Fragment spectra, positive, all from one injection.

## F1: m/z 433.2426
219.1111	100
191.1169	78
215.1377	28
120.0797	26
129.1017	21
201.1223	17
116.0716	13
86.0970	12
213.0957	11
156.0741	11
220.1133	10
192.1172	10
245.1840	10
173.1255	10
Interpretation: Small ions: 86.0970 C5H12N+. No formula scored well. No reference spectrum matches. Elutes at 206 s.

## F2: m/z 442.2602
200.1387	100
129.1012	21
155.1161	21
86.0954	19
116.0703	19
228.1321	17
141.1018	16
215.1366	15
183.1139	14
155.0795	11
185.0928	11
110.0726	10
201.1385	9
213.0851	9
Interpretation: Small ions: 116.0703 C5H10NO2+, 86.0954 C5H12N+. No formula scored well. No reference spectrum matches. Elutes at 194 s.

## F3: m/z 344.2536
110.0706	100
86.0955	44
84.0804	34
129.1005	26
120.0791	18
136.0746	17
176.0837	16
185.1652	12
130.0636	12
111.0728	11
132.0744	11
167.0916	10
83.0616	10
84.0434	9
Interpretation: Small ions: 86.0955 C5H12N+, 84.0804 C5H10N+. Candidate ion formulas, none certain: C17H34N3O4+, score 0.20. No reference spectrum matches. Elutes at 212 s.

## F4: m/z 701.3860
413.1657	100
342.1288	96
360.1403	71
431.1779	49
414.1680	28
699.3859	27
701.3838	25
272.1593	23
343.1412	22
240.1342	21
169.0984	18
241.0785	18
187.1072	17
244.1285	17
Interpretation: Candidate ion formulas, none certain: C41H51F2N4O4+, score 0.39; C38H52F3N4O5+, score 0.20. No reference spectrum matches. Elutes at 201 s.

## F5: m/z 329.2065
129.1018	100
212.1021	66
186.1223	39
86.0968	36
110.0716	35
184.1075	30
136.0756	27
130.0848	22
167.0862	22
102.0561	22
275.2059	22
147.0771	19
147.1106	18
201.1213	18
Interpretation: Small ions: 86.0968 C5H12N+. No formula scored well. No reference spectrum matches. Elutes at 209 s.

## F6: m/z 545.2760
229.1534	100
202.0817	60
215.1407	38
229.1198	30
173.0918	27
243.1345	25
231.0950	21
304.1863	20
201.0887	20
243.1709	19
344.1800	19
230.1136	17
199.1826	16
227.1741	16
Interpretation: No formula scored well. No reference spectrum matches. Elutes at 206 s.

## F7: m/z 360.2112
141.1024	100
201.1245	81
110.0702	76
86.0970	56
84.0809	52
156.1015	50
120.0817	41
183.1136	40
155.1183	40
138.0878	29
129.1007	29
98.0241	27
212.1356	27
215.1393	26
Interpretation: C16H30N3O6+; most likely C16H29N3O6 as [M+H]+. No structure assigned. A better scan would help confirm this. Elutes at 203 s.
Fragment ions: 215.1393: C10H19N2O3+ (C6H11NO3 lost) | 156.1015: C8H14NO2+ | 155.1183: C8H15N2O+ | 141.1024: C7H13N2O+ | 138.0878: C3H12N3O3+ | 129.1007: C6H13N2O+ | 110.0702: C5H8N3+ | 98.0241: C4H4NO2+ | 86.0970: C5H12N+ | 84.0809: C5H10N+

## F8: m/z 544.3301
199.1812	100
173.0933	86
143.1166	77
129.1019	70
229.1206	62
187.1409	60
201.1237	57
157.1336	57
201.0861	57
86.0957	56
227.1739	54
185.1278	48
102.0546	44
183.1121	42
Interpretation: Small ions: 157.1336 C8H17N2O+, 102.0546 C4H8NO2+, 86.0957 C5H12N+. No formula scored well. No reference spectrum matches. Elutes at 204 s.

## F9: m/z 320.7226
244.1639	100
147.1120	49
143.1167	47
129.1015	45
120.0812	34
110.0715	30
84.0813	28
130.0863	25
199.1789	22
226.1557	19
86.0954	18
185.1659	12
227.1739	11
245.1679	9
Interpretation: Small ions: 120.0812 C8H10N+, 86.0954 C5H12N+, 84.0813 C5H10N+. No formula scored well. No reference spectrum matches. Elutes at 192 s.

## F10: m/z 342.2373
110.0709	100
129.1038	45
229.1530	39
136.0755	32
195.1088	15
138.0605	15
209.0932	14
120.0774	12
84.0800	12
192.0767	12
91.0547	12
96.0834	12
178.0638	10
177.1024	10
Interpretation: Small ions: 91.0547 C7H7+, 84.0800 C5H10N+. No formula scored well. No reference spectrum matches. Elutes at 198 s.

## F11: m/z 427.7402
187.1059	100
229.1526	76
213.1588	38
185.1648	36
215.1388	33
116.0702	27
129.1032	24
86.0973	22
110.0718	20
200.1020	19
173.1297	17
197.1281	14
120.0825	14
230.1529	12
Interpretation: Small ions: 116.0702 C5H10NO2+, 86.0973 C5H12N+. No formula scored well. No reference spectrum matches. Elutes at 209 s.

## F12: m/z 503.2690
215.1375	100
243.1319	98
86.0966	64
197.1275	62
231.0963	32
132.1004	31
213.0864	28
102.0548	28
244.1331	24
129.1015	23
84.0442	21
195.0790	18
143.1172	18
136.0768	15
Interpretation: Best ion formula, uncertain: C22H39N4O9+. Elutes at 195 s.
Fragment ions: 243.1319: C11H19N2O4+ | 231.0963: C9H15N2O5+ | 215.1375: C10H19N2O3+ | 213.0864: C9H13N2O4+ | 197.1275: C10H17N2O2+ | 195.0790: C14H11O+ | 143.1172: C7H15N2O+ | 129.1015: C6H13N2O+ | 102.0548: C4H8NO2+ | 86.0966: C5H12N+ | 84.0442: C4H6NO+
Possible structures for C22H38N4O9 [M+H]+ (probability): 0.15 CC(C)CC(N)C(=O)NC(CCC(=O)O)C(=O)NC(CCC(=O)O)C(=O)NC(CC(C)C)C(=O)O | 0.85 something else

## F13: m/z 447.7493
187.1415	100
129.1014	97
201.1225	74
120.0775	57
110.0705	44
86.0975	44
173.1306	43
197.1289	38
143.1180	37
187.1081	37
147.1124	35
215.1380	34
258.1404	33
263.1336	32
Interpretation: Small ions: 143.1180 C7H15N2O+. No formula scored well. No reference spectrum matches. Elutes at 211 s.

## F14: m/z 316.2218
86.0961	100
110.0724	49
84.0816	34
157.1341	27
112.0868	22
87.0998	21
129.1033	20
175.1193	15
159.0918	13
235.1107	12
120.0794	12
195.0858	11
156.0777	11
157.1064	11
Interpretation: Best ion formula, uncertain: C15H30N3O4+. A better scan would help confirm this. Elutes at 198 s.
Fragment ions: 159.0918: C10H11N2+ (C5H19NO4 lost) | 157.1341: C8H17N2O+ (C7H13NO3 lost) | 120.0794: C8H10N+ (C7H20N2O4 lost) | 112.0868: C5H10N3+ | 86.0961: C5H12N+ | 84.0816: C5H10N+

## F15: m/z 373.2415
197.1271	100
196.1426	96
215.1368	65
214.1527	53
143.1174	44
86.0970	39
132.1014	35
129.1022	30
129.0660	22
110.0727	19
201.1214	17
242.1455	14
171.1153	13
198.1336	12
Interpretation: C17H33N4O5+; most likely C17H32N4O5 as [M+H]+. No structure assigned. A better scan would help confirm this. Elutes at 193 s.
Fragment ions: 215.1368: C10H19N2O3+ (C7H14N2O2 lost) | 214.1527: C10H20N3O2+ (C7H13NO3 lost) | 201.1214: C9H17N2O3+ (C8H16N2O2 lost) | 197.1271: C10H17N2O2+ (C7H16N2O3 lost) | 196.1426: C10H18N3O+ (C7H15NO4 lost) | 171.1153: C13H15+ | 143.1174: C7H15N2O+ | 132.1014: C6H14NO2+ | 129.1022: C6H13N2O+ | 129.0660: C5H9N2O2+ | 86.0970: C5H12N+

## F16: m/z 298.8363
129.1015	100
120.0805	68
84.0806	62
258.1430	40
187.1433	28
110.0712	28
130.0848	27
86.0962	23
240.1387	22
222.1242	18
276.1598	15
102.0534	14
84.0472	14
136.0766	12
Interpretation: Small ions: 86.0962 C5H12N+, 84.0806 C5H10N+. No formula scored well. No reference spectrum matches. Elutes at 209 s.

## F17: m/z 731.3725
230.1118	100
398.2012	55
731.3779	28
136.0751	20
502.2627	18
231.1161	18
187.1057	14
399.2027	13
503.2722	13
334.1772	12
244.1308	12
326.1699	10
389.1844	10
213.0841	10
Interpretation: Best ion formula, uncertain: C34H51N8O10+. Elutes at 188 s.
Fragment ions: 731.3779: C34H51N8O10+ (precursor) | 230.1118: C9H16N3O4+ | 136.0751: C8H10NO+

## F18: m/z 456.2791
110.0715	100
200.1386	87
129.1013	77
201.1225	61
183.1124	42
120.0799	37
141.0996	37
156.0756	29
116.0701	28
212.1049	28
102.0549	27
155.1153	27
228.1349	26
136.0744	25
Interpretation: Small ions: 120.0799 C8H10N+, 116.0701 C5H10NO2+, 102.0549 C4H8NO2+. No formula scored well. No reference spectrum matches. Elutes at 212 s.

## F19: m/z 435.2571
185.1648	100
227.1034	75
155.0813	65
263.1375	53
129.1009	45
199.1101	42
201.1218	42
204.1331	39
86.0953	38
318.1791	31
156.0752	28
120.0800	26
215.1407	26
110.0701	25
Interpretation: Small ions: 120.0800 C8H10N+, 86.0953 C5H12N+. No formula scored well. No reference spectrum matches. Elutes at 195 s.

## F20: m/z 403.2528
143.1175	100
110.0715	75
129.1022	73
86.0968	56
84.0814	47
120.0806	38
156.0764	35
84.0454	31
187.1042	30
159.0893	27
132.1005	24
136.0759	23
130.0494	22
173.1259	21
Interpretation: C18H35N4O6+; most likely C18H34N4O6 as [M+H]+. No structure assigned. A better scan would help confirm this. Elutes at 189 s.
Fragment ions: 156.0764: C6H10N3O2+ | 143.1175: C7H15N2O+ | 136.0759: C8H10NO+ | 132.1005: C6H14NO2+ | 130.0494: C5H8NO3+ | 129.1022: C6H13N2O+ | 120.0806: C8H10N+ | 110.0715: C5H8N3+ | 86.0968: C5H12N+ | 84.0814: C5H10N+

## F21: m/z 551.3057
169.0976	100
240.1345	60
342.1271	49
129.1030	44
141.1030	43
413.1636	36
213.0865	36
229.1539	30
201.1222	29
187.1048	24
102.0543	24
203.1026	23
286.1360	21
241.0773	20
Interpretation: Small ions: 129.1030 C6H13N2O+, 102.0543 C4H8NO2+. No formula scored well. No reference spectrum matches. Elutes at 208 s.

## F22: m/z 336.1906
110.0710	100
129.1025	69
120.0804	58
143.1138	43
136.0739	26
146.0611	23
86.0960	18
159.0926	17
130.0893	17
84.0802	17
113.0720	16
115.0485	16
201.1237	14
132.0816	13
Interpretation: C17H26N3O4+; most likely C17H25N3O4 as [M+H]+. No structure assigned. A better scan would help confirm this. Elutes at 196 s.
Fragment ions: 201.1237: C9H17N2O3+ (C8H9NO lost) | 136.0739: C8H10NO+ | 129.1025: C6H13N2O+ | 120.0804: C8H10N+ | 110.0710: C5H8N3+ | 86.0960: C5H12N+ | 84.0802: C5H10N+
Possible structures for C17H25N3O4 [M+H]+ (probability): 0.07 Val-Ala-Phe, CC(NC(=O)C(N)C(C)C)C(=O)NC(Cc1ccccc1)C(=O)O | 0.05 Gly-Leu-Phe, CC(C)CC(NC(=O)CN)C(=O)NC(Cc1ccccc1)C(=O)O | 0.03 Phe-Gly-Leu, CC(C)CC(NC(=O)CNC(=O)C(N)Cc1ccccc1)C(=O)O | 0.85 something else

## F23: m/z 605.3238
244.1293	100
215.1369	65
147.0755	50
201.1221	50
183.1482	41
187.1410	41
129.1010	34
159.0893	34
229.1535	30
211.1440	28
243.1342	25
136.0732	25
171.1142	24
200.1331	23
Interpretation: Best ion formula, uncertain: C29H45N6O8+. A better scan would help confirm this. Elutes at 210 s.
Fragment ions: 244.1293: C10H18N3O4+ | 229.1535: C11H21N2O3+ | 211.1440: C11H19N2O2+ | 201.1221: C9H17N2O3+ | 183.1482: C10H19N2O+ | 147.0755: C5H11N2O3+ | 129.1010: C6H13N2O+

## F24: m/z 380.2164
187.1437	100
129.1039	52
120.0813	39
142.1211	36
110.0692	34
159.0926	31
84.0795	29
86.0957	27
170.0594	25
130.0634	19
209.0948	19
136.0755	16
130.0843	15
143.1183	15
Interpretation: [M+H]+ of C19H29N3O5; a weak lead is Thr-Ile-Phe, CCC(C)C(NC(=O)C(N)C(C)O)C(=O)NC(Cc1ccccc1)C(=O)O or something close to it. Class: Polypeptides. A better scan would help confirm this. Elutes at 211 s.
Fragment ions: 209.0948: C15H13O+ (C4H17N3O4 lost) | 187.1437: C9H19N2O2+ (C10H11NO3 lost) | 170.0594: C11H8NO+ | 143.1183: C7H15N2O+ | 142.1211: C8H16NO+ | 136.0755: C8H10NO+ | 130.0634: C9H8N+ | 120.0813: C8H10N+ | 86.0957: C5H12N+ | 84.0795: C5H10N+
Possible structures for C19H29N3O5 [M+H]+ (probability): 0.07 Thr-Ile-Phe, CCC(C)C(NC(=O)C(N)C(C)O)C(=O)NC(Cc1ccccc1)C(=O)O | 0.04 Ile-Thr-Phe, CCC(C)C(N)C(=O)NC(C(=O)NC(Cc1ccccc1)C(=O)O)C(C)O | 0.04 Leu-Thr-Phe, CC(C)CC(N)C(=O)NC(C(=O)NC(Cc1ccccc1)C(=O)O)C(C)O | 0.03 Thr-Leu-Phe, CC(C)CC(NC(=O)C(N)C(C)O)C(=O)NC(Cc1ccccc1)C(=O)O | 0.82 something else

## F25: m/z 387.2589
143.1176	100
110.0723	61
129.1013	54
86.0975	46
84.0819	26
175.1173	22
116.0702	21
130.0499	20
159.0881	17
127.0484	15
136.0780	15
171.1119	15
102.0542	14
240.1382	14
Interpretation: Small ions: 130.0499 C5H8NO3+, 116.0702 C5H10NO2+, 102.0542 C4H8NO2+. No formula scored well. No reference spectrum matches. Elutes at 201 s.

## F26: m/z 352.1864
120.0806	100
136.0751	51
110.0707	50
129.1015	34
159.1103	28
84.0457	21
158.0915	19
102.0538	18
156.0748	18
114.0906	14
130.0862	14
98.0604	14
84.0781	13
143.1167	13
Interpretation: Small ions: 120.0806 C8H10N+, 102.0538 C4H8NO2+, 98.0604 C5H8NO+. No formula scored well. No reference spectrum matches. Elutes at 194 s.

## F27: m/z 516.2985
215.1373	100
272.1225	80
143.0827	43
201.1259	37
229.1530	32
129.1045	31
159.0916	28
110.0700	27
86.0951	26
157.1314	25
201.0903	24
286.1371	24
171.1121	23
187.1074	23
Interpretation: Best ion formula, uncertain: C23H42N5O8+. A better scan would help confirm this. Elutes at 207 s.
Fragment ions: 286.1371: C12H20N3O5+ | 272.1225: C11H18N3O5+ | 229.1530: C11H21N2O3+ | 215.1373: C10H19N2O3+ | 201.1259: C14H17O+ | 201.0903: C13H13O2+ | 187.1074: C8H15N2O3+ | 171.1121: C8H15N2O2+ | 159.0916: C10H11N2+ | 110.0700: C5H8N3+ | 86.0951: C5H12N+

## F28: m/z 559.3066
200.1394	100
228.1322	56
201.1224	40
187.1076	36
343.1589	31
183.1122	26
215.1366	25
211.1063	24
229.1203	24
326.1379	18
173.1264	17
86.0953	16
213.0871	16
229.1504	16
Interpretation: C24H43N6O9+; most likely C24H42N6O9 as [M+H]+. No structure assigned. A better scan would help confirm this. Elutes at 204 s.
Fragment ions: 343.1589: C14H23N4O6+ | 211.1063: C10H15N2O3+ | 201.1224: C9H17N2O3+ | 200.1394: C9H18N3O2+ | 187.1076: C8H15N2O3+ | 183.1122: C9H15N2O2+ | 86.0953: C5H12N+
Possible structures for C24H42N6O9 [M+H]+ (probability): 0.12 CC(C)CC(NC(=O)C(N)CC(N)=O)C(=O)NC(CC(=O)O)C(=O)NC(C(=O)NC(C(=O)O)C(C)C)C(C)C (in silico) | 0.88 something else

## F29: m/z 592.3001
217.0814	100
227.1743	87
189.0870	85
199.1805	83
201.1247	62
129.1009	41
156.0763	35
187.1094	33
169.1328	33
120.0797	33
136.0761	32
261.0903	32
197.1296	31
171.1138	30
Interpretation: Small ions: 136.0761 C8H10NO+. No formula scored well. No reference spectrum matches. Elutes at 203 s.

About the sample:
Organism or sample type: Mus musculus
Mass spectrometer: maXis
Sample metadata: method: C18 reverse phase, ESI positive, maXis Impact HD; extract: methanol-water (7:3); background: antibiotic treated (ampicillin, vancomycin, neomycin, metronidazole); material: duodenum; health: healthy; treatment: vehicle gavage
Dataset: Antibiotic Mice All Tissue
